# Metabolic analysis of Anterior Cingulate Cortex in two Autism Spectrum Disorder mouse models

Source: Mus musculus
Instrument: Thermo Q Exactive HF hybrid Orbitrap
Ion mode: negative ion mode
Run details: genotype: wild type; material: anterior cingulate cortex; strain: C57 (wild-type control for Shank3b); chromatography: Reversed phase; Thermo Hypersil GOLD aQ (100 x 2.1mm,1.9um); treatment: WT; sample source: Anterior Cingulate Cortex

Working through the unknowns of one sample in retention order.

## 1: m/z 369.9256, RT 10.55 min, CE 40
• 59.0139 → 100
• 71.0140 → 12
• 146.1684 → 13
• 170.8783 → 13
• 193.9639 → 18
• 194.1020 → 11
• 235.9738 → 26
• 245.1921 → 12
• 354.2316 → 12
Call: Likely inorganic or metal-containing ion. This scan alone may not settle the call. The spectrum may be mixed.

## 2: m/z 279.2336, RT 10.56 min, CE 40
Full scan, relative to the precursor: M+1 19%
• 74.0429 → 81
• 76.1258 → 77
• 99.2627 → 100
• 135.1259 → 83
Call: Best ion formula, uncertain: C18H31O2-. This scan alone may not settle the call. Some main peaks are unassigned, so the spectrum may be mixed.

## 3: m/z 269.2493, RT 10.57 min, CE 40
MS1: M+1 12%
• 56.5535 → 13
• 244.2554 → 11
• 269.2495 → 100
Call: Best ion formula, uncertain: C17H33O2-. This scan alone may not settle the call.

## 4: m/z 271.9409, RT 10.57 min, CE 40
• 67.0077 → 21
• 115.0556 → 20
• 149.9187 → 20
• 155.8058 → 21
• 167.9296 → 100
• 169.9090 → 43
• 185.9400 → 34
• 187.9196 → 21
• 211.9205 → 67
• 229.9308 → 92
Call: Likely inorganic or metal-containing ion.

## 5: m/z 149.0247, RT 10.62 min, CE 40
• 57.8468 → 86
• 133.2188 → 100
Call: Best ion formula, uncertain: C8H5O3-. This scan alone may not settle the call. Some main peaks are unassigned, so the spectrum may be mixed.

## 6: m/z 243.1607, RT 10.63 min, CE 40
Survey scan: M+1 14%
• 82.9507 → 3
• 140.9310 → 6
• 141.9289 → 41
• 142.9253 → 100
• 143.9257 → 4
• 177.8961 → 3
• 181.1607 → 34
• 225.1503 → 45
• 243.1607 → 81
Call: Composition C13H23O4-; not identified further.

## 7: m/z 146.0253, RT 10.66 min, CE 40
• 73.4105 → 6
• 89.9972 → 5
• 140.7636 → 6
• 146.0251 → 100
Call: Best ion formula, uncertain: C8H4NO2-. This scan alone may not settle the call.

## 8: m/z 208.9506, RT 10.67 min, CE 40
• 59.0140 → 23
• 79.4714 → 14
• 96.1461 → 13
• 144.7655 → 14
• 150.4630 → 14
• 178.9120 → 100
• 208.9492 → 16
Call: Likely inorganic or metal-containing ion. This scan alone may not settle the call. The spectrum may be mixed.

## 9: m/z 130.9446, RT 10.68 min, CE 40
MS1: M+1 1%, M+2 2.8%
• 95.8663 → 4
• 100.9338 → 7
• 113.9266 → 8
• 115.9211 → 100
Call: Likely inorganic or metal-containing ion.

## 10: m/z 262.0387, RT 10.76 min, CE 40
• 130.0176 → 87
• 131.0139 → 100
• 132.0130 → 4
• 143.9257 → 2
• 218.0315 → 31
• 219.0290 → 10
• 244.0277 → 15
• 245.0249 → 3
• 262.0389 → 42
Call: Likely metal adduct ion.

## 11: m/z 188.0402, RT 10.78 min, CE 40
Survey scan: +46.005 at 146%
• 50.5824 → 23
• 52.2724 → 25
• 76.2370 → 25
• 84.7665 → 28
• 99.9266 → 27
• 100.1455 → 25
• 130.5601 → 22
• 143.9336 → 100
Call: Likely inorganic or metal-containing ion.

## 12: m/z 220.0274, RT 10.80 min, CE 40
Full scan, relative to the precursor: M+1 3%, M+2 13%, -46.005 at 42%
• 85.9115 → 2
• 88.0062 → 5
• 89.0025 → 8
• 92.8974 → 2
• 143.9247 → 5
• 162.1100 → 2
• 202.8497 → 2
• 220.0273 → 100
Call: Likely inorganic or metal-containing ion. This scan alone may not settle the call.

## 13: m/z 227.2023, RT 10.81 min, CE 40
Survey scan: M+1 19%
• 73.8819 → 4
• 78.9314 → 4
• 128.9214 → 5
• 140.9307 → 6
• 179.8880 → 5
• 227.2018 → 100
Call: Best ion formula, uncertain: C14H27O2-.

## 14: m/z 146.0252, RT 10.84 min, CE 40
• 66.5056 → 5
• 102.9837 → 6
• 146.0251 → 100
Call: Best ion formula, uncertain: C8H4NO2-. This scan alone may not settle the call.

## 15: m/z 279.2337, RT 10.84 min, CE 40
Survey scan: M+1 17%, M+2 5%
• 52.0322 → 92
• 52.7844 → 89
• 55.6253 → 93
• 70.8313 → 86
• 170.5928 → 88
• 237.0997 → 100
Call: Composition C18H31O2-; not identified further. This scan alone may not settle the call. Some main peaks are unassigned, so the spectrum may be mixed.
